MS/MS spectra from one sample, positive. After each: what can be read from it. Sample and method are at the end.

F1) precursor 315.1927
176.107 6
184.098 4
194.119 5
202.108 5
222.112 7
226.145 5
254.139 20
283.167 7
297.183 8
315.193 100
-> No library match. Formula: undetermined. Precursor loses H2O to 297.183, CH4O to 283.167. It comes off at 2.6 min.

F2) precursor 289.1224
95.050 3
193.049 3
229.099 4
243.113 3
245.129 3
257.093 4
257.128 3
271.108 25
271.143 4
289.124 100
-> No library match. Formula: undetermined. Fragments with one fitting formula: 95.050 C6H7O+. It comes off at 2.9 min.

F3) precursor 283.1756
89.060 100 C4H9O2+
133.086 45 C6H13O3+
177.054 9
177.091 7
205.048 9
219.063 9
223.061 8
237.074 9
265.072 7
265.120 8
-> Tentatively Hexaethylene glycol, OCCOCCOCCOCCOCCOCCO (C12H26O7, [M+H]+). Likely class: Organooxygen compounds. It comes off at 2.7 min.
Chance of each structure for C12H26O7 [M+H]+: Hexaethylene glycol, OCCOCCOCCOCCOCCOCCO 0.61; something else 0.39

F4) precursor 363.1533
116.071 10 C5H10NO2+
186.077 11 C8H12NO4+
229.097 9 C13H13N2O2+
257.092 8 C14H13N2O3+
303.134 34 C16H19N2O4+ loss of C2H4O2
313.116 7
331.129 100 C17H19N2O5+ loss of CH4O
345.111 17
345.146 18 C18H21N2O5+ loss of H2O
363.156 89 C18H23N2O6+ (precursor)
-> Tentative composition C18H23N2O6+. This scan alone may not settle the call. It comes off at 2.7 min.

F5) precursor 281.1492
189.103 17 C11H13N2O+ loss of C3H8O3
203.119 7 C12H15N2O+ loss of C2H6O3
231.077 7
231.113 6 C13H15N2O2+ loss of CH6O2
235.145 5 C13H19N2O2+ loss of CH2O2
249.124 6 C13H17N2O3+ loss of CH4O
263.019 4
263.104 9
263.139 58 C14H19N2O3+ loss of H2O
281.150 100 C14H21N2O4+ (precursor)
-> Ion formula C14H21N2O4+; adduct and structure open. This scan alone may not settle the call. It comes off at 2.6 min.

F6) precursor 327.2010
87.045 4 C4H7O2+
89.060 100 C4H9O2+
133.086 55 C6H13O3+
177.113 8 C8H17O4+
221.165 5
263.090 4
295.201 5
309.102 5
327.200 13 C14H31O8+ (precursor)
-> [M+H]+ of C14H30O8; a weak lead is heptaethylene glycol, OCCOCCOCCOCCOCCOCCOCCO or something close to it. It comes off at 2.8 min.
Chance of each structure for C14H30O8 [M+H]+: heptaethylene glycol, OCCOCCOCCOCCOCCOCCOCCO 0.14; something else 0.86

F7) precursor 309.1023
81.045 9 C4H5N2+
122.072 35 C6H8N3+
123.079 100 C6H9N3+•
291.135 12
309.103 97 C13H17N4O3S+ (precursor)
-> Tentative composition C13H17N4O3S+. It comes off at 2.4 min.
Chance of each structure: cycotiamine, CC(=C1CCOC(=O)S1)N(C=O)Cc1cnc(C)nc1N as [M+H]+ 0.30; Cc1ncc(C[n+]2csc(CCOC(=O)O)c2C)c(N)n1 as [M]+ (in silico) 0.06; something else 0.64

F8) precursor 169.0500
81.071 6 C6H9+ loss of C2O4
95.086 5
109.029 8 C6H5O2+ loss of C2H4O2
109.065 13
111.008 6 C5H3O3+ loss of C3H6O
123.081 13
126.031 13 C6H6O3+•
141.055 100 C7H9O3+ loss of CO
151.075 8
169.050 69 C8H9O4+ (precursor)
-> Tentatively 2,6-Dimethoxyquinone, COC1=CC(=O)C=C(OC)C1=O (C8H8O4, [M+H]+). It comes off at 2.7 min.
Chance of each structure for C8H8O4 [M+H]+: 2,6-Dimethoxyquinone, COC1=CC(=O)C=C(OC)C1=O 0.66; 2,5-Dimethoxy-1,4-benzoquinone, COC1=CC(=O)C(OC)=CC1=O 0.08; 4,5-dimethoxycyclohexa-3,5-diene-1,2-dione, COC1=CC(=O)C(=O)C=C1OC 0.07; 3,5-dimethoxycyclohexa-3,5-diene-1,2-dione, COC1=CC(=O)C(=O)C(OC)=C1 0.03; something else 0.16

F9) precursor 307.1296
85.029 5 C4H5O2+
215.082 13 C12H11N2O2+ loss of C3H8O3
229.098 10 C13H13N2O2+ loss of C2H6O3
257.092 22 C14H13N2O3+ loss of CH6O2
261.122 5
263.138 8 C14H19N2O3+ loss of CO2
275.104 5 C14H15N2O4+ loss of CH4O
289.118 65 C15H17N2O4+ loss of H2O
289.154 5
307.129 100 C15H19N2O5+ (precursor)
-> C15H19N2O5+; most likely C15H18N2O5 as [M+H]+. No structure assigned. It comes off at 2.6 min.

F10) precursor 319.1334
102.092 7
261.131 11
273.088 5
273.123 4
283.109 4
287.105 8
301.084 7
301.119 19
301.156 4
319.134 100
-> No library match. Formula: undetermined. Fragments with one fitting formula: 102.092 C5H12NO+. It comes off at 2.7 min.

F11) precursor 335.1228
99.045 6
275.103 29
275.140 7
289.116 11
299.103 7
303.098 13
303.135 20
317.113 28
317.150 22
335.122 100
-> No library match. Formula: undetermined. Precursor loses H2O to 317.113, CH4O to 303.098, 2 H2O to 299.103, C2H4O2 to 275.103. Fragments with one fitting formula: 99.045 C5H7O2+. It comes off at 2.8 min.

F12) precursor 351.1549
287.097 7
291.134 6 C15H19N2O4+ loss of C2H4O2
301.118 7 C16H17N2O4+ loss of CH6O2
305.150 7 C16H21N2O4+ loss of CH2O2
307.165 7 C16H23N2O4+ loss of CO2
315.132 6
319.130 13 C16H19N2O5+ loss of CH4O
333.105 9
333.144 27 C17H21N2O5+ loss of H2O
351.156 100 C17H23N2O6+ (precursor)
-> C17H23N2O6+; most likely C17H22N2O6 as [M+H]+. No structure assigned. It comes off at 2.7 min.

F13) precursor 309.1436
217.098 6 C12H13N2O2+ loss of C3H8O3
231.114 5 C13H15N2O2+ loss of C2H6O3
249.124 42 C13H17N2O3+ loss of C2H4O2
259.072 13
273.078 5
277.082 5
277.119 18 C14H17N2O4+ loss of CH4O
291.096 10
291.134 25 C15H19N2O4+ loss of H2O
309.145 100 C15H21N2O5+ (precursor)
-> Tentative composition C15H21N2O5+. It comes off at 2.7 min.

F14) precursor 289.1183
86.097 3 C5H12N+
144.066 3 C6H10NO3+
176.092 6
197.108 3 C13H13N2+ loss of C2H4O4
229.134 5
243.114 3 C14H15N2O2+ loss of CH2O2
245.129 13 C14H17N2O2+ loss of CO2
257.128 35
271.108 56 C15H15N2O3+ loss of H2O
289.119 100 C15H17N2O4+ (precursor)
-> Ion formula C15H17N2O4+; adduct and structure open. This scan alone may not settle the call. It comes off at 2.8 min.

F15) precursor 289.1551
176.092 9
229.134 11 C14H17N2O+ loss of C2H4O2
257.128 100 C15H17N2O2+ loss of CH4O
271.107 15
289.155 42 C16H21N2O3+ (precursor)
-> Tentatively COC(=O)c1ccc(C)cc1C1=NC(C)(C(C)C)C(=O)N1 (C16H20N2O3, [M+H]+). It comes off at 2.8 min.
Chance of each structure for C16H20N2O3 [M+H]+: COC(=O)c1ccc(C)cc1C1=NC(C)(C(C)C)C(=O)N1 0.61; Imazamethabenz methyl (meta), COC(=O)c1cc(C)ccc1C1=NC(C)(C(C)C)C(=O)N1 0.16; Rollipyrrole, C=CC1=C(C)C(=O)NC1(C=C1NC(=O)C(CC)=C1C)OC 0.06; CCC1=C(C)C(=O)NC1=Cc1[nH]c(C)c(C(=O)OC)c1C 0.04; something else 0.13

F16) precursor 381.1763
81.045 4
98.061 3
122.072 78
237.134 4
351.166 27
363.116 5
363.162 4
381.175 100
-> Tentative composition C16H29O10+. This ion alone may not settle the call. It comes off at 2.5 min.

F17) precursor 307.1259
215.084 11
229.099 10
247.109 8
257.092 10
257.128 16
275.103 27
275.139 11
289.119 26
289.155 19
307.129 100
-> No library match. Formula: undetermined. It comes off at 2.8 min.

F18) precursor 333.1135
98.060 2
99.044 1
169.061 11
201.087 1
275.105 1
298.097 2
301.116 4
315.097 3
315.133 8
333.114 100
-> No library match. Formula: undetermined. Fragments with one fitting formula: 169.061 C7H9N2O3+. It comes off at 2.5 min.

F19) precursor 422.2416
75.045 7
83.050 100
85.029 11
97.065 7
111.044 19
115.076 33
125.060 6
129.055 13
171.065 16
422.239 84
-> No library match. Formula: undetermined. Fragments with one fitting formula: 97.065 C6H9O+, 85.029 C4H5O2+, 83.050 C5H7O+, 75.045 C3H7O2+. It comes off at 2.6 min.

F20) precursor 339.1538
101.061 7 C5H9O2+
261.124 7 C14H17N2O3+ loss of C2H6O3
275.101 8
289.120 14 C15H17N2O4+ loss of CH6O2
307.129 33 C15H19N2O5+ loss of CH4O
321.105 13
321.145 16 C16H21N2O5+ loss of H2O
321.183 8
322.137 11
339.156 100 C16H23N2O6+ (precursor)
-> Tentative composition C16H23N2O6+. This ion alone may not settle the call. It comes off at 2.8 min.

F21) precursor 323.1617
84.081 7 C5H10N+
261.124 7 C14H17N2O3+ loss of C2H6O2
263.103 9 C13H15N2O4+ loss of C3H8O
273.124 8 C15H17N2O3+ loss of CH6O2
287.140 7 C16H19N2O3+ loss of 2 H2O
291.097 13
291.134 18 C15H19N2O4+ loss of CH4O
305.112 26
305.150 27 C16H21N2O4+ loss of H2O
323.161 100 C16H23N2O5+ (precursor)
-> Tentative composition C16H23N2O5+. This ion alone may not settle the call. It comes off at 2.8 min.

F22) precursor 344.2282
89.060 100 C4H9O2+
133.086 67 C6H13O3+
177.112 16 C8H17O4+
263.093 8
281.103 6
291.088 6
291.124 7
309.099 12
309.134 7
327.201 35 C14H31O8+ loss of NH3
-> Likely heptaethylene glycol, OCCOCCOCCOCCOCCOCCOCCO or a close isomer (C14H30O8, [M+NH4]+). It comes off at 2.8 min.
Chance of each structure for C14H30O8 [M+NH4]+: heptaethylene glycol, OCCOCCOCCOCCOCCOCCOCCO 0.14; something else 0.86

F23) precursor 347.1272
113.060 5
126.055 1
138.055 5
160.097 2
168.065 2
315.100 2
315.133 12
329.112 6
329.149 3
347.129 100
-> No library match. Formula: undetermined. Fragments with one fitting formula: 113.060 C6H9O2+. It comes off at 2.7 min.

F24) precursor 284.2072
89.060 65 C4H9O2+
133.086 59 C6H13O3+
151.097 7 C6H15O4+
177.113 9
195.123 5 C8H19O5+ loss of C4H11NO
239.149 100 C10H23O6+ loss of C2H7N
-> Tentatively 3,6,9,12,15-Pentaoxaheptadecan-1-ol, CCOCCOCCOCCOCCOCCO (C12H26O6, [M+NH4]+). Likely class: Organooxygen compounds. It comes off at 2.3 min.
Chance of each structure for C12H26O6 [M+NH4]+: 3,6,9,12,15-Pentaoxaheptadecan-1-ol, CCOCCOCCOCCOCCOCCO 0.54; something else 0.46

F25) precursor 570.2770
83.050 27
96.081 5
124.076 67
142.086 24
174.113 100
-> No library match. Tentative formulas, best first: C24H44NO14+ (100% of fragment height). Fragments with one fitting formula: 83.050 C5H7O+. It comes off at 2.5 min.

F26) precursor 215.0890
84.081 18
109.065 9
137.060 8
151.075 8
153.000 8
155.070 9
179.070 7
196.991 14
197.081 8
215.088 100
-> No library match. Formula: undetermined. Fragments with one fitting formula: 84.081 C5H10N+. It comes off at 2.4 min.

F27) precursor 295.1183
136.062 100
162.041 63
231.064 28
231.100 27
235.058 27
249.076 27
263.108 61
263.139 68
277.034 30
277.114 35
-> Ion formula C15H19O6+; adduct and structure open. This scan alone may not settle the call. It comes off at 2.9 min.

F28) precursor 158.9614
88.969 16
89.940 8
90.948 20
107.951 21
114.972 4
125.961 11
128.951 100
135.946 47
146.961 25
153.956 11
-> Reads as inorganic or metal-containing ion. It comes off at 2.6 min.

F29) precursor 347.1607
241.097 18 C14H13N2O2+
242.105 5
255.113 4 C15H15N2O2+ loss of C3H8O3
283.108 5 C16H15N2O3+ loss of C2H8O2
315.134 100 C17H19N2O4+ loss of CH4O
347.161 28 C18H23N2O5+ (precursor)
-> [M+H]+ of C18H22N2O5; a weak lead is COc1cc(-c2nc3c(n2O)C(=O)CC(C)(C)C3)cc(OC)c1OC or something close to it. It comes off at 2.8 min.

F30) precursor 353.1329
229.100 7
257.092 14 C14H13N2O3+ loss of C2H8O4
259.109 7 C14H15N2O3+ loss of C2H6O4
275.103 19 C14H15N2O4+ loss of C2H6O3
289.118 17 C15H17N2O4+ loss of CH2O2 + H2O
307.128 13 C15H19N2O5+ loss of CH2O2
317.114 12 C16H17N2O5+ loss of 2 H2O
321.108 8 C15H17N2O6+ loss of CH4O
335.124 69 C16H19N2O6+ loss of H2O
353.134 100 C16H21N2O7+ (precursor)
-> C16H21N2O7+; most likely C16H20N2O7 as [M+H]+. No structure assigned. It comes off at 2.7 min.

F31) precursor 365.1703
146.060 18 C9H8NO+
274.131 5 C12H20NO6+ loss of C6H5N
287.139 6 C16H19N2O3+ loss of C2H6O3
315.097 5
315.134 19 C17H19N2O4+ loss of CH6O2
333.108 8
333.146 9 C17H21N2O5+ loss of CH4O
347.122 8
347.160 69 C18H23N2O5+ loss of H2O
365.171 100 C18H25N2O6+ (precursor)
-> Ion formula C18H25N2O6+; adduct and structure open. This scan alone may not settle the call. It comes off at 2.9 min.

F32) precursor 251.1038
187.050 4 C10H7N2O2+ loss of C2H8O2
204.053 10 C10H8N2O3+•
205.061 8 C10H9N2O3+ loss of C2H6O
215.082 48 C12H11N2O2+ loss of 2 H2O
233.092 94 C12H13N2O3+ loss of H2O
251.103 100 C12H15N2O4+ (precursor)
-> C12H15N2O4+; most likely C12H14N2O4 as [M+H]+. No structure assigned. It comes off at 2.6 min.

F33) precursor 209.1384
89.060 81 C4H9O2+
93.071 18 C7H9+
103.076 100 C5H11O2+
107.050 15 C7H7O+
121.065 23 C8H9O+ loss of CH12O4
135.044 16
135.081 16
149.060 26
163.039 27
163.075 35
-> [M+H]+ of C9H20O5; a weak lead is COCCOCCOCCOCCO or something close to it. It comes off at 2.6 min.
Chance of each structure for C9H20O5 [M+H]+: COCCOCCOCCOCCO 0.42; something else 0.58

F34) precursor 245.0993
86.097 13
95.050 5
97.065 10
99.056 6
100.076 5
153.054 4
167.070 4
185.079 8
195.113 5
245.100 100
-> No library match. Formula: undetermined. Precursor loses C2H4O2 to 185.079. Fragments with one fitting formula: 95.050 C6H7O+. It comes off at 2.6 min.

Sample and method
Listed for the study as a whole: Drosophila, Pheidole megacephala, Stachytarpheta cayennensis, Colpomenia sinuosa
Mass spectrometer: Q Exactive
Preparation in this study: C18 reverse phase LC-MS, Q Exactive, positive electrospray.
This injection: method: C18 reverse phase, positive mode, Q Exactive
Title: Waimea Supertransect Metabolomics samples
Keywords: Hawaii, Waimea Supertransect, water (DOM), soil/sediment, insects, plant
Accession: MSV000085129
